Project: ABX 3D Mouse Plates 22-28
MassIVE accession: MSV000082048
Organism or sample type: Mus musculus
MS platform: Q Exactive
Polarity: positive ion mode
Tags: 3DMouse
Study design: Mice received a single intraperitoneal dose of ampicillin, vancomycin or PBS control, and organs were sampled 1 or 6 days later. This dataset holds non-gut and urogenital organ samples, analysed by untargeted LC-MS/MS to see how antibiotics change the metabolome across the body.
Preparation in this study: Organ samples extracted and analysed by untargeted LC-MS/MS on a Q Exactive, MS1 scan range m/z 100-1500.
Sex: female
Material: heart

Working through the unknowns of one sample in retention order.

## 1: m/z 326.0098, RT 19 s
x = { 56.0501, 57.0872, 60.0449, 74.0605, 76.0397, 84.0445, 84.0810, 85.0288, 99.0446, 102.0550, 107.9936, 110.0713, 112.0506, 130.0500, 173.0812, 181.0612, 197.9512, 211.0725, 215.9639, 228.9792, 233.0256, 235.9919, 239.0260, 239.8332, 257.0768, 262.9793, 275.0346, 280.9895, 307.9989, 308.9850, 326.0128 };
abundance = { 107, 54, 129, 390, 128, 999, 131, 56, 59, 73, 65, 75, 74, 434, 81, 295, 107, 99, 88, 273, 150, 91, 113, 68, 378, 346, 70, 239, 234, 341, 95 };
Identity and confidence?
Best ion formula, uncertain: C10H11Cl2FN3O4+. Class: Carboxylic acids and derivatives.
Possible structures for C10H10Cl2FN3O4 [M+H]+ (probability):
NC(CCC(=O)Nc1c(Cl)c(F)[nH]c(=O)c1Cl)C(=O)O (in silico), p=13%
other, p=87%
Fragment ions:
56.0501: C3H6N+
60.0449: C2H6NO+
74.0605: C3H8NO+
76.0397: C2H6NO2+
84.0445: C4H6NO+
84.0810: C5H10N+
85.0288: C4H5O2+
99.0446: C5H7O2+
102.0550: C4H8NO2+
110.0713: C5H8N3+
112.0506: C4H6N3O+
130.0500: C5H8NO3+ loss of C5H3Cl2FN2O
233.0256: C9H9ClFNO3+•
239.0260: C10H7ClFN3O+•
262.9793: C9H6Cl2FN2O2+ loss of CH5NO2
280.9895: C9H8Cl2FN2O3+ loss of CH3NO
307.9989: C10H9Cl2FN3O3+ loss of H2O
308.9850: C10H8Cl2FN2O4+ loss of NH3
326.0128: C10H11Cl2FN3O4+ precursor

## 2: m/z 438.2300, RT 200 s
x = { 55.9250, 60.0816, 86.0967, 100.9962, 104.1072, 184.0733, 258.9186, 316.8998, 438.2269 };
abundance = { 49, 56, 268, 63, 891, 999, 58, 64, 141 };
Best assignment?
By mass alone: 104.1072 C5H14NO+, 86.0967 C5H12N+. Often a marker: 104.1072 (choline); isomers are possible. Tentative formulas, best first: C23H36NO5S+ (67% of fragment height).

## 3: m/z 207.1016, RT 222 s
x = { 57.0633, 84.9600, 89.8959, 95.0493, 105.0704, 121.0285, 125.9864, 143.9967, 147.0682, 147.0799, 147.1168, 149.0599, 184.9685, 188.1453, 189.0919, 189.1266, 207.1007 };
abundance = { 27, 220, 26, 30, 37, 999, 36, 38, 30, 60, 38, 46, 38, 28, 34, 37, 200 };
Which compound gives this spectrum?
Ion formula C12H15O3+; adduct and structure open. This scan alone may not settle the call.
Fragment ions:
121.0285: C7H5O2+ loss of C5H10O
147.0799: C10H11O+ loss of C2H4O2
149.0599: C9H9O2+ loss of C3H6O
207.1007: C12H15O3+ precursor

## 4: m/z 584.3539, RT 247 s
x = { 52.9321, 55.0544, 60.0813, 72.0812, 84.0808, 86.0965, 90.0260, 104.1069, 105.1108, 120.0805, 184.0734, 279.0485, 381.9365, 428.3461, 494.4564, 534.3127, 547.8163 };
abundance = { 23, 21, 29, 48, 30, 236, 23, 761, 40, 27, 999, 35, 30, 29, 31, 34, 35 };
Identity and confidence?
By mass alone: 104.1069 C5H14NO+, 86.0965 C5H12N+. Often a marker: 104.1069 (choline); isomers are possible.

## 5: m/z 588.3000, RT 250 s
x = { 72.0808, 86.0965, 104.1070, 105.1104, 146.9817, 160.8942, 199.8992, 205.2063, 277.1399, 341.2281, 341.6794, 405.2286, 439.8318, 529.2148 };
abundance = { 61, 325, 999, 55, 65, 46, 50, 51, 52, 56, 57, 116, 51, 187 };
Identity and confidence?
By mass alone: 104.1070 C5H14NO+, 86.0965 C5H12N+, 72.0808 C4H10N+. Often a marker: 104.1070 (choline), 86.0965 (leucine or isoleucine immonium); isomers are possible.

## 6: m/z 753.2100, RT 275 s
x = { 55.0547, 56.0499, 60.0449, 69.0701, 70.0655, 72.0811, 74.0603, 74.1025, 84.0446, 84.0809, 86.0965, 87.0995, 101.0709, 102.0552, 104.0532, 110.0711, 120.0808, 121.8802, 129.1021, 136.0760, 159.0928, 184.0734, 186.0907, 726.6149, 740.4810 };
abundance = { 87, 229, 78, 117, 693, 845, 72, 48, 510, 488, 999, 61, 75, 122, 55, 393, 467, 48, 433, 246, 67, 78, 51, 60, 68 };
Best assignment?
By mass alone: 136.0760 C8H10NO+, 129.1021 C6H13N2O+, 120.0808 C8H10N+, 110.0711 C5H8N3+, 102.0552 C4H8NO2+, 101.0709 C4H9N2O+, 86.0965 C5H12N+, 84.0809 C5H10N+, 84.0446 C4H6NO+, 74.0603 C3H8NO+, 72.0811 C4H10N+, 70.0655 C4H8N+, 69.0701 C5H9+, 60.0449 C2H6NO+, 56.0499 C3H6N+, 55.0547 C4H7+. Often a marker: 136.0760 (tyrosine immonium), 120.0808 (phenylalanine immonium), 110.0711 (histidine immonium); isomers are possible.

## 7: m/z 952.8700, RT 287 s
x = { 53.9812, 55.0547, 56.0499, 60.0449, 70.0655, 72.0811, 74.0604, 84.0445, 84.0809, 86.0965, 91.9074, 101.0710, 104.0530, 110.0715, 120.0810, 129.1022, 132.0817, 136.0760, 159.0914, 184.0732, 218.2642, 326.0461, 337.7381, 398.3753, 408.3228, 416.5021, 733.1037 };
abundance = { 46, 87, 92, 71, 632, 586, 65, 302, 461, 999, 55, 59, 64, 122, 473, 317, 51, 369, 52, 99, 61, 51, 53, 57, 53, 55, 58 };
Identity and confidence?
By mass alone: 159.0914 C10H11N2+, 136.0760 C8H10NO+, 129.1022 C6H13N2O+, 120.0810 C8H10N+, 110.0715 C5H8N3+, 101.0710 C4H9N2O+, 86.0965 C5H12N+, 84.0809 C5H10N+, 84.0445 C4H6NO+, 74.0604 C3H8NO+, 72.0811 C4H10N+, 70.0655 C4H8N+, 60.0449 C2H6NO+, 56.0499 C3H6N+, 55.0547 C4H7+. Often a marker: 136.0760 (tyrosine immonium), 120.0810 (phenylalanine immonium), 84.0809 (lysine or pipecolate immonium); isomers are possible.

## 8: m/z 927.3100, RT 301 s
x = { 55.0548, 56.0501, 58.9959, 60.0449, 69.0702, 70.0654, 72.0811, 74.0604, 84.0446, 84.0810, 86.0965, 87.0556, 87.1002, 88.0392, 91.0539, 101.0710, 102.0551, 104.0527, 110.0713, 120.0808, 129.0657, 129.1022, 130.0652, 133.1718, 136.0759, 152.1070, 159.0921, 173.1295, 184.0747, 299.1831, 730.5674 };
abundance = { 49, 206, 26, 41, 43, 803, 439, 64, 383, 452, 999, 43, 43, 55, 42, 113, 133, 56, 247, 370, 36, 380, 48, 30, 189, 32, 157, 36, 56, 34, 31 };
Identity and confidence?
By mass alone: 159.0921 C10H11N2+, 136.0759 C8H10NO+, 129.1022 C6H13N2O+, 120.0808 C8H10N+, 110.0713 C5H8N3+, 102.0551 C4H8NO2+, 101.0710 C4H9N2O+, 88.0392 C3H6NO2+, 86.0965 C5H12N+, 84.0810 C5H10N+, 84.0446 C4H6NO+, 74.0604 C3H8NO+, 72.0811 C4H10N+, 70.0654 C4H8N+, 56.0501 C3H6N+. Often a marker: 159.0921 (tryptophan immonium), 136.0759 (tyrosine immonium), 120.0808 (phenylalanine immonium); isomers are possible.

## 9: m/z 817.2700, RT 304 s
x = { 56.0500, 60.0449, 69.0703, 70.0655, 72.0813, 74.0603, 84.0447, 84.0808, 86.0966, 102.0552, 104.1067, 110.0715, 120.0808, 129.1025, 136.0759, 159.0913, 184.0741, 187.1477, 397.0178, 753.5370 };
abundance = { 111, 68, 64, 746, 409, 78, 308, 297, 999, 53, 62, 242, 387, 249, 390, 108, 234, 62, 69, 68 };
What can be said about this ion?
By mass alone: 159.0913 C10H11N2+, 136.0759 C8H10NO+, 129.1025 C6H13N2O+, 120.0808 C8H10N+, 110.0715 C5H8N3+, 104.1067 C5H14NO+, 102.0552 C4H8NO2+, 86.0966 C5H12N+, 84.0808 C5H10N+, 84.0447 C4H6NO+, 74.0603 C3H8NO+, 72.0813 C4H10N+, 70.0655 C4H8N+, 69.0703 C5H9+, 60.0449 C2H6NO+, 56.0500 C3H6N+. Often a marker: 136.0759 (tyrosine immonium), 120.0808 (phenylalanine immonium), 110.0715 (histidine immonium); isomers are possible.

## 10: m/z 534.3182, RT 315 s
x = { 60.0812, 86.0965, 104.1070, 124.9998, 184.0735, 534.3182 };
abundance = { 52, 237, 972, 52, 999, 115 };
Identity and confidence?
Likely the lipid PC 18:2 (C26H48NO8P, [M+H]+).
Fragment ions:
60.0812: C3H10N+
86.0965: C5H12N+
104.1070: C5H14NO+
124.9998: C2H6O4P+
184.0735: C5H15NO4P+
534.3182: C26H49NO8P+ precursor

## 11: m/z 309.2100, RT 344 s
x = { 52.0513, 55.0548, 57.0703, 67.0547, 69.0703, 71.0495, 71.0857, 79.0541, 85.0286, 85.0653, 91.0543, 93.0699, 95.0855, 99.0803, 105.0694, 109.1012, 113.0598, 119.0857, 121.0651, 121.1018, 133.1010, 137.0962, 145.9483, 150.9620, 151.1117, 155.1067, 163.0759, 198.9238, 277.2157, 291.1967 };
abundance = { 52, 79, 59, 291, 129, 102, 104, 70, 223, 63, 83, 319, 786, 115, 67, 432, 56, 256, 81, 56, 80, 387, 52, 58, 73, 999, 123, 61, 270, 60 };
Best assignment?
Possibly a dimer of the ion at 155.1067. By mass alone: 133.1010 C10H13+, 121.1018 C9H13+, 119.0857 C9H11+, 109.1012 C8H13+, 105.0694 C8H9+, 99.0803 C6H11O+, 95.0855 C7H11+, 93.0699 C7H9+, 91.0543 C7H7+, 85.0653 C5H9O+, 85.0286 C4H5O2+, 79.0541 C6H7+, 71.0857 C5H11+, 71.0495 C4H7O+, 69.0703 C5H9+, 67.0547 C5H7+, 57.0703 C4H9+, 55.0548 C4H7+. Tentative formulas, best first: C15H33O4S+ (94% of fragment height).

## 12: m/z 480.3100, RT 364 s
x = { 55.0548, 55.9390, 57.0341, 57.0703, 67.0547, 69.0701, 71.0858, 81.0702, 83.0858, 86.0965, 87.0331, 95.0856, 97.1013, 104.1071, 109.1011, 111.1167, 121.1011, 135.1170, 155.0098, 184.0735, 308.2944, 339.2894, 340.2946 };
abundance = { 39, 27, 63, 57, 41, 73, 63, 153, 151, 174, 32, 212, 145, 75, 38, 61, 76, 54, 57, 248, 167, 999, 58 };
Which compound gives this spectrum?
Best ion formula, uncertain: C23H47NO7P+. Class: Glycerophospholipids.
Fragment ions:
57.0341: C3H5O+
57.0703: C4H9+
67.0547: C5H7+
69.0701: C5H9+
71.0858: C5H11+
81.0702: C6H9+
83.0858: C6H11+
86.0965: C5H12N+
95.0856: C7H11+
97.1013: C7H13+
104.1071: C5H14NO+
111.1167: C8H15+
121.1011: C9H13+
135.1170: C10H15+
155.0098: C3H8O5P+
184.0735: C5H15NO4P+
308.2944: C20H38NO+ loss of C3H9O6P
339.2894: C21H39O3+ loss of C2H8NO4P

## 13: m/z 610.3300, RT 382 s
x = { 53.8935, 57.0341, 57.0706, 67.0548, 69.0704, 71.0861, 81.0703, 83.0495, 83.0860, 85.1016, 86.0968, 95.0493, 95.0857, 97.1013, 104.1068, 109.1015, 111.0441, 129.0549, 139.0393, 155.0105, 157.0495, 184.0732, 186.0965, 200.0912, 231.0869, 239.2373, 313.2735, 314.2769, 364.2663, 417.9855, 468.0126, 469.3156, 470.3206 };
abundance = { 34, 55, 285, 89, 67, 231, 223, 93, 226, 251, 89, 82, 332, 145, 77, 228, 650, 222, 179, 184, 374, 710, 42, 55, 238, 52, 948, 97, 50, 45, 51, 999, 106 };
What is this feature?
By mass alone: 139.0393 C7H7O3+, 129.0549 C6H9O3+, 111.0441 C6H7O2+, 109.1015 C8H13+, 104.1068 C5H14NO+, 97.1013 C7H13+, 95.0857 C7H11+, 95.0493 C6H7O+, 86.0968 C5H12N+, 85.1016 C6H13+, 83.0860 C6H11+, 83.0495 C5H7O+, 81.0703 C6H9+, 71.0861 C5H11+, 69.0704 C5H9+, 67.0548 C5H7+, 57.0341 C3H5O+.

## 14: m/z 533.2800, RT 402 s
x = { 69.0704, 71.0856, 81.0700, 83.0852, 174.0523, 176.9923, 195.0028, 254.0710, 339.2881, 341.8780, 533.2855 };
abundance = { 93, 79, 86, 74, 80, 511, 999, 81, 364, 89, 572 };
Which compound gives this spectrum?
By mass alone: 83.0852 C6H11+, 81.0700 C6H9+, 71.0856 C5H11+, 69.0704 C5H9+.

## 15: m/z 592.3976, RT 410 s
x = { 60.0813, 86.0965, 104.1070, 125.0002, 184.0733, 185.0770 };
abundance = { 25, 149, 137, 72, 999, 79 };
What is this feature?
Likely the lipid PC 22:1 (C30H58NO8P, [M+H]+).
Fragment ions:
86.0965: C5H12N+
104.1070: C5H14NO+
125.0002: C2H6O4P+
184.0733: C5H15NO4P+
